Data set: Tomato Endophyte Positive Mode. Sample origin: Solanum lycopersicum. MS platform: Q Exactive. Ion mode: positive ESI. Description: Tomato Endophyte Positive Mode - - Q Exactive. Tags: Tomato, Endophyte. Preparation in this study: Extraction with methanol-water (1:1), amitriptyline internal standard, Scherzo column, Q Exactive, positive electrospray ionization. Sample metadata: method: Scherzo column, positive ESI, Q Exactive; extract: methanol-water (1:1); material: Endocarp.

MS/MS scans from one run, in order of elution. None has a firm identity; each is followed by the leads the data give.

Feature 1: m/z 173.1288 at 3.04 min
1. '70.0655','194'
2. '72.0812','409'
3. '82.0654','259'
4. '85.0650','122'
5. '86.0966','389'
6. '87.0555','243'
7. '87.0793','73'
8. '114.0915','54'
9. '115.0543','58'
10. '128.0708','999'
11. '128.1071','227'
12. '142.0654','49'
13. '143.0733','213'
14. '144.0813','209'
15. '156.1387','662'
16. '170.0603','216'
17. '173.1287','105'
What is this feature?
Likely formula C8H16N2O2 ([M+H]+, ion C8H17N2O2+). Confidence 0.81.
Annotated peaks: 70.0655 C4H8N+; 72.0812 C4H10N+; 82.0654 C5H8N+; 85.0650 C5H9O+; 86.0966 C5H12N+; 87.0555 C3H7N2O+; 114.0915 C6H12NO+; 128.0708 C6H10NO2+; 128.1071 C7H14NO+; 173.1287 C8H17N2O2+ (precursor)

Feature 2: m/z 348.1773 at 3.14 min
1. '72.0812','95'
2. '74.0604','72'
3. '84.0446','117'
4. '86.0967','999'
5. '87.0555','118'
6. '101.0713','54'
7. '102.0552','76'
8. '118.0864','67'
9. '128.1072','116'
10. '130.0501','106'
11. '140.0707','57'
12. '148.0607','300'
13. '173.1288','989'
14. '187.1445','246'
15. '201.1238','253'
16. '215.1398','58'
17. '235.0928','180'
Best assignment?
Likely formula C14H25N3O7 ([M+H]+, ion C14H26N3O7+). Likely class: Polypeptides. Confidence 0.98.
Structure candidates for C14H25N3O7 [M+H]+, most likely first: Leu-Ser-Glu, CC(C)CC(N)C(=O)NC(CO)C(=O)NC(CCC(=O)O)C(=O)O: 0.17; none of these: 0.83
Annotated peaks: 72.0812 C4H10N+; 74.0604 C3H8NO+; 84.0446 C4H6NO+; 86.0967 C5H12N+; 87.0555 C3H7N2O+; 101.0713 C4H9N2O+; 102.0552 C4H8NO2+; 118.0864 C5H12NO2+; 128.1072 C7H14NO+; 130.0501 C5H8NO3+; 140.0707 C7H10NO2+; 148.0607 C5H10NO4+; 173.1288 C8H17N2O2+; 187.1445 C9H19N2O2+; 201.1238 C9H17N2O3+; 215.1398 C10H19N2O3+; 235.0928 C8H15N2O6+

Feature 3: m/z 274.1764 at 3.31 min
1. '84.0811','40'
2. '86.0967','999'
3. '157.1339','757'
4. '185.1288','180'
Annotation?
Likely formula C12H23N3O4 ([M+H]+, ion C12H24N3O4+). Likely class: Polypeptides. Confidence 0.99.
Structure candidates for C12H23N3O4 [M+H]+, most likely first: Ile-Ala-Ala, CCC(C)C(N)C(=O)NC(C)C(=O)NC(C)C(=O)O: 0.13; Leu-Ala-Ala, CC(C)CC(N)C(=O)NC(C)C(=O)NC(C)C(=O)O: 0.07; Ala-Ile-Ala, CCC(C)C(NC(=O)C(C)N)C(=O)NC(C)C(=O)O: 0.05; Ala-Leu-Ala, CC(C)CC(NC(=O)C(C)N)C(=O)NC(C)C(=O)O: 0.03; none of these: 0.72
Annotated peaks: 84.0811 C5H10N+; 86.0967 C5H12N+; 157.1339 C8H17N2O+; 185.1288 C9H17N2O2+

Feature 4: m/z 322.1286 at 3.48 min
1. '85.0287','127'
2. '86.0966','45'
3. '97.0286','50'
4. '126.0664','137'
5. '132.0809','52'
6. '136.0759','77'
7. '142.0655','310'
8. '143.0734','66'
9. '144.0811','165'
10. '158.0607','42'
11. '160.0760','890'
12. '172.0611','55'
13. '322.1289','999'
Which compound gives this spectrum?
Likely formula C16H19NO6 ([M+H]+, ion C16H20NO6+). Confidence 0.84.
Annotated peaks: 85.0287 C4H5O2+; 86.0966 C5H12N+; 97.0286 C5H5O2+; 132.0809 C9H10N+; 136.0759 C8H10NO+; 142.0655 C10H8N+; 144.0811 C10H10N+; 158.0607 C10H8NO+; 160.0760 C10H10NO+; 172.0611 C7H10NO4+; 322.1289 C16H20NO6+ (precursor)

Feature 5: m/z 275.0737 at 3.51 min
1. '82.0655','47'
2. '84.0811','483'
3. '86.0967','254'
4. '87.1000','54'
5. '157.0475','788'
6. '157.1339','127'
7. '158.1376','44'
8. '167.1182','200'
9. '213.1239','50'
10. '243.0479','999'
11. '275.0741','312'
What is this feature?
Precursor loses CH4O to 243.0479. Fragments with one fitting formula: 84.0811 C5H10N+. Formula: undetermined. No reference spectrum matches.

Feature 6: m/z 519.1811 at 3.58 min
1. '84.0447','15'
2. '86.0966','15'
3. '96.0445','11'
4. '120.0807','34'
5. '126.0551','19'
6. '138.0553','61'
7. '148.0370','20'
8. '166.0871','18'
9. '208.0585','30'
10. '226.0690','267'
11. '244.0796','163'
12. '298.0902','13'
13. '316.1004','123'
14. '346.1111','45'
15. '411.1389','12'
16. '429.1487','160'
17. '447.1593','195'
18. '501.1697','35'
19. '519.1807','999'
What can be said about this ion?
[M+Na]+ of C19H32N2O13, probably (NAG)(NAM)-None, CC(=O)NC1C(OC2C(CO)OC(O)C(NC(C)=O)C2OC(C)C(=O)O)OC(CO)C(O)C1O. Likely class: Organooxygen compounds. Confidence 0.75.
Structure candidates for C19H32N2O13 [M+Na]+, most likely first: (NAG)(NAM)-None, CC(=O)NC1C(OC2C(CO)OC(O)C(NC(C)=O)C2OC(C)C(=O)O)OC(CO)C(O)C1O: 0.75; CC(=O)NC(C=O)C(OC(C)C(=O)O)C(OC1OC(CO)C(O)C(O)C1NC(C)=O)C(O)CO: 0.10; beta-MurNAc-(1->4)-GlcpNAc, CC(=O)NC1C(O)OC(CO)C(OC2OC(CO)C(O)C(OC(C)C(=O)O)C2NC(C)=O)C1O: 0.03; none of these: 0.12
Annotated peaks: 84.0447 C4H6NO+; 86.0966 C5H12N+; 96.0445 C5H6NO+; 120.0807 C8H10N+; 126.0551 C6H8NO2+; 138.0553 C7H8NO2+; 148.0370 C6H7NNaO2+; 166.0871 C9H12NO2+; 208.0585 C8H11NNaO4+; 226.0690 C8H13NNaO5+; 244.0796 C8H15NNaO6+; 298.0902 C11H17NNaO7+; 316.1004 C11H19NNaO8+; 346.1111 C12H21NNaO9+; 429.1487 C16H26N2NaO10+; 447.1593 C16H28N2NaO11+; 501.1697 C19H30N2NaO12+; 519.1807 C19H32N2NaO13+ (precursor)

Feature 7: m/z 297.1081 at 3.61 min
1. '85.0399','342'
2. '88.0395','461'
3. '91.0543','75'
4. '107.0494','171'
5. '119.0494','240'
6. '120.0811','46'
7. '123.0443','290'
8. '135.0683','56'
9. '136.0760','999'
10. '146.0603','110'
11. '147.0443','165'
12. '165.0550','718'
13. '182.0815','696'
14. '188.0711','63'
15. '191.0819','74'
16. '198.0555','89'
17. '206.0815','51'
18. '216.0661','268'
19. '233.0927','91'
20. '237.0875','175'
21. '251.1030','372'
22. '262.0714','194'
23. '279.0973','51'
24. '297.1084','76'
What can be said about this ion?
[M+H]+ of C13H16N2O6; probably Aspartyltyrosine, NC(CC(=O)O)C(=O)NC(Cc1ccc(O)cc1)C(=O)O or a near isomer. Likely class: Carboxylic acids and derivatives. Confidence 0.73.
Structure candidates for C13H16N2O6 [M+H]+, most likely first: Aspartyltyrosine, NC(CC(=O)O)C(=O)NC(Cc1ccc(O)cc1)C(=O)O: 0.73; NC(CC(=O)NC(Cc1ccc(O)cc1)C(=O)O)C(=O)O: 0.04; none of these: 0.23
Annotated peaks: 85.0399 C3H5N2O+; 88.0395 C3H6NO2+; 91.0543 C7H7+; 107.0494 C7H7O+; 119.0494 C8H7O+; 120.0811 C8H10N+; 123.0443 C7H7O2+; 136.0760 C8H10NO+; 146.0603 C9H8NO+; 147.0443 C9H7O2+; 165.0550 C9H9O3+; 182.0815 C9H12NO3+; 188.0711 C11H10NO2+; 191.0819 C10H11N2O2+; 198.0555 C12H8NO2+; 206.0815 C11H12NO3+; 216.0661 C12H10NO3+; 233.0927 C12H13N2O3+; 237.0875 C11H13N2O4+; 251.1030 C12H15N2O4+; 262.0714 C13H12NO5+; 279.0973 C13H15N2O5+; 297.1084 C13H17N2O6+ (precursor)

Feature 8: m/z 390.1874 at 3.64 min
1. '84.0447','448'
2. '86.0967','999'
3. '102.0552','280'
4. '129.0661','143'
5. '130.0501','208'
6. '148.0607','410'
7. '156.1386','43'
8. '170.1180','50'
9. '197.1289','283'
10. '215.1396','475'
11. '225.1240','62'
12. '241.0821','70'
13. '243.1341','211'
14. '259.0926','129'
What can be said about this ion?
[M+H]+ of C16H27N3O8; a weak lead is Glu-Leu-Glu, CC(C)CC(NC(=O)C(N)CCC(=O)O)C(=O)NC(CCC(=O)O)C(=O)O or something close to it. Likely class: Polypeptides. Confidence 0.63.
Structure candidates for C16H27N3O8 [M+H]+, most likely first: Glu-Leu-Glu, CC(C)CC(NC(=O)C(N)CCC(=O)O)C(=O)NC(CCC(=O)O)C(=O)O: 0.63; Glu-Ile-Glu, CCC(C)C(NC(=O)C(N)CCC(=O)O)C(=O)NC(CCC(=O)O)C(=O)O: 0.04; none of these: 0.33
Annotated peaks: 84.0447 C4H6NO+; 86.0967 C5H12N+; 102.0552 C4H8NO2+; 129.0661 C5H9N2O2+; 130.0501 C5H8NO3+; 148.0607 C5H10NO4+; 156.1386 C9H18NO+; 170.1180 C9H16NO2+; 197.1289 C10H17N2O2+; 215.1396 C10H19N2O3+; 225.1240 C11H17N2O3+; 241.0821 C10H13N2O5+; 243.1341 C11H19N2O4+; 259.0926 C10H15N2O6+

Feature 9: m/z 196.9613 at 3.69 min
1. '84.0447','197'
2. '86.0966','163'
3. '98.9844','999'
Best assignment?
The ion at 98.9844 would be the monomer if this is a proton-bound dimer. Precursor loses H3PO4 to 98.9844. Formula: undetermined. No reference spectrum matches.

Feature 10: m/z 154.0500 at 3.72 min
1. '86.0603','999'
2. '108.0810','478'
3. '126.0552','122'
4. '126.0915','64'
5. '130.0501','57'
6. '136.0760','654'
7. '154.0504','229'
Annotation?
Composition C7H8NO3+; not identified further.

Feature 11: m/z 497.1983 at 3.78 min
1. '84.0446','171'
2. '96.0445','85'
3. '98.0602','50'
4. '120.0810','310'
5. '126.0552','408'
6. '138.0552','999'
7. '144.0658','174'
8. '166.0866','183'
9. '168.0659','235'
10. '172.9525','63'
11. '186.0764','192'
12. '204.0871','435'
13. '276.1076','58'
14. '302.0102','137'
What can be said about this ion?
[M+H]+ of C19H32N2O13; probably (NAG)(NAM)-None, CC(=O)NC1C(OC2C(CO)OC(O)C(NC(C)=O)C2OC(C)C(=O)O)OC(CO)C(O)C1O or a near isomer. Likely class: Organooxygen compounds. Confidence 0.76.
Structure candidates for C19H32N2O13 [M+H]+, most likely first: (NAG)(NAM)-None, CC(=O)NC1C(OC2C(CO)OC(O)C(NC(C)=O)C2OC(C)C(=O)O)OC(CO)C(O)C1O: 0.23; beta-MurNAc-(1->4)-GlcpNAc, CC(=O)NC1C(O)OC(CO)C(OC2OC(CO)C(O)C(OC(C)C(=O)O)C2NC(C)=O)C1O: 0.15; none of these: 0.62
Annotated peaks: 84.0446 C4H6NO+; 96.0445 C5H6NO+; 98.0602 C5H8NO+; 120.0810 C8H10N+; 126.0552 C6H8NO2+; 138.0552 C7H8NO2+; 144.0658 C6H10NO3+; 166.0866 C9H12NO2+; 168.0659 C8H10NO3+; 186.0764 C8H12NO4+; 204.0871 C8H14NO5+; 276.1076 C11H18NO7+

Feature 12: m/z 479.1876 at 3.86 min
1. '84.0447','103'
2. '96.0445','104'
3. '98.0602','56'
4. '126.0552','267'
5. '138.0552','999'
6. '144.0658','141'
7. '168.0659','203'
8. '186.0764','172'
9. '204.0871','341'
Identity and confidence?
[M+H-H2O]+ of C19H32N2O13; probably (NAG)(NAM)-None, CC(=O)NC1C(OC2C(CO)OC(O)C(NC(C)=O)C2OC(C)C(=O)O)OC(CO)C(O)C1O or a near isomer. Likely class: Organooxygen compounds. Confidence 0.82.
Structure candidates, most likely first: (NAG)(NAM)-None, CC(=O)NC1C(OC2C(CO)OC(O)C(NC(C)=O)C2OC(C)C(=O)O)OC(CO)C(O)C1O as [M+H-H2O]+: 0.24; (NAG)(anNAM)-None, CC(=O)NC1C(OC2C3COC(O3)C(NC(C)=O)C2OC(C)C(=O)O)OC(CO)C(O)C1O as [M+H]+: 0.07; beta-MurNAc-(1->4)-GlcpNAc, CC(=O)NC1C(O)OC(CO)C(OC2OC(CO)C(O)C(OC(C)C(=O)O)C2NC(C)=O)C1O as [M+H-H2O]+: 0.07; CC(=O)NC1C(OC(=O)C(C)OC2C(O)C(CO)OC(O)C2NC(C)=O)OC(CO)C(O)C1O as [M+H-H2O]+: 0.03; none of these: 0.59
Annotated peaks: 84.0447 C4H6NO+; 96.0445 C5H6NO+; 98.0602 C5H8NO+; 126.0552 C6H8NO2+; 138.0552 C7H8NO2+; 144.0658 C6H10NO3+; 168.0659 C8H10NO3+; 186.0764 C8H12NO4+; 204.0871 C8H14NO5+

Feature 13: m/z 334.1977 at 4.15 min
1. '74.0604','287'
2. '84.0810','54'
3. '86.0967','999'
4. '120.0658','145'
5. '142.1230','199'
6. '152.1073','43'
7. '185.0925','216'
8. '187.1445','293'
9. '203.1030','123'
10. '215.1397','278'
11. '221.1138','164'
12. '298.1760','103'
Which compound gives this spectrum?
[M+H]+ of C14H27N3O6; a weak lead is Thr-Thr-Ile, CCC(C)C(NC(=O)C(NC(=O)C(N)C(C)O)C(C)O)C(=O)O or something close to it. Likely class: Polypeptides. Confidence 0.51.
Annotated peaks: 74.0604 C3H8NO+; 84.0810 C5H10N+; 86.0967 C5H12N+; 120.0658 C4H10NO3+; 142.1230 C8H16NO+; 152.1073 C9H14NO+; 185.0925 C8H13N2O3+; 187.1445 C9H19N2O2+; 203.1030 C8H15N2O4+; 215.1397 C10H19N2O3+; 221.1138 C8H17N2O5+; 298.1760 C14H24N3O4+

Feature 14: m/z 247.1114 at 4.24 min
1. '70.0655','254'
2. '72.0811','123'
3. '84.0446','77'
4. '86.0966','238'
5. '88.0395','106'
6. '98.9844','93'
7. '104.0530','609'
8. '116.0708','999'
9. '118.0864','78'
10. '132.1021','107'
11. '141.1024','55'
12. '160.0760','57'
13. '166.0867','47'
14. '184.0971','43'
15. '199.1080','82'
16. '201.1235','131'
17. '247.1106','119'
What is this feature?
[M+H]+ of C10H18N2O3S; a weak lead is Methionylproline, CSCCC(N)C(=O)N1CCCC1C(=O)O or something close to it. Likely class: Carboxylic acids and derivatives. Confidence 0.51.
Structure candidates for C10H18N2O3S [M+H]+, most likely first: Methionylproline, CSCCC(N)C(=O)N1CCCC1C(=O)O: 0.42; none of these: 0.58
Annotated peaks: 70.0655 C4H8N+; 72.0811 C4H10N+; 84.0446 C4H6NO+; 86.0966 C5H12N+; 88.0395 C3H6NO2+; 104.0530 C4H10NS+; 116.0708 C5H10NO2+; 118.0864 C5H12NO2+; 132.1021 C6H14NO2+; 141.1024 C7H13N2O+; 160.0760 C10H10NO+; 166.0867 C9H12NO2+; 184.0971 C9H14NO3+; 199.1080 C9H15N2O3+; 201.1235 C9H17N2O3+; 247.1106 C10H19N2O3S+ (precursor)

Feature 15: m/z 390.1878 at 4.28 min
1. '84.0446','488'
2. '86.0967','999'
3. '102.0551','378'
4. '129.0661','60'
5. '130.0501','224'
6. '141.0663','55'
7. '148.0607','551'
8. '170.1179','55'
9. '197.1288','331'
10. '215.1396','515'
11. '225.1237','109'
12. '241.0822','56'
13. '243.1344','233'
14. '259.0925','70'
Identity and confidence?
[M+H]+ of C16H27N3O8; a weak lead is Glu-Leu-Glu, CC(C)CC(NC(=O)C(N)CCC(=O)O)C(=O)NC(CCC(=O)O)C(=O)O or something close to it. Likely class: Polypeptides. Confidence 0.63.
Structure candidates for C16H27N3O8 [M+H]+, most likely first: Glu-Leu-Glu, CC(C)CC(NC(=O)C(N)CCC(=O)O)C(=O)NC(CCC(=O)O)C(=O)O: 0.63; Glu-Ile-Glu, CCC(C)C(NC(=O)C(N)CCC(=O)O)C(=O)NC(CCC(=O)O)C(=O)O: 0.04; none of these: 0.33
Annotated peaks: 84.0446 C4H6NO+; 86.0967 C5H12N+; 102.0551 C4H8NO2+; 129.0661 C5H9N2O2+; 130.0501 C5H8NO3+; 141.0663 C6H9N2O2+; 148.0607 C5H10NO4+; 170.1179 C9H16NO2+; 197.1288 C10H17N2O2+; 215.1396 C10H19N2O3+; 225.1237 C11H17N2O3+; 241.0822 C10H13N2O5+; 243.1344 C11H19N2O4+; 259.0925 C10H15N2O6+

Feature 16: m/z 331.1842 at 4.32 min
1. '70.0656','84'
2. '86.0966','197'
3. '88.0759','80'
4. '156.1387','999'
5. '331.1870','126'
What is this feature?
Fragments with one fitting formula: 156.1387 C9H18NO+, 88.0759 C4H10NO+, 86.0966 C5H12N+, 70.0656 C4H8N+. Candidate ion formulas, none certain: C19H27N2OS+ 0.22. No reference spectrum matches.
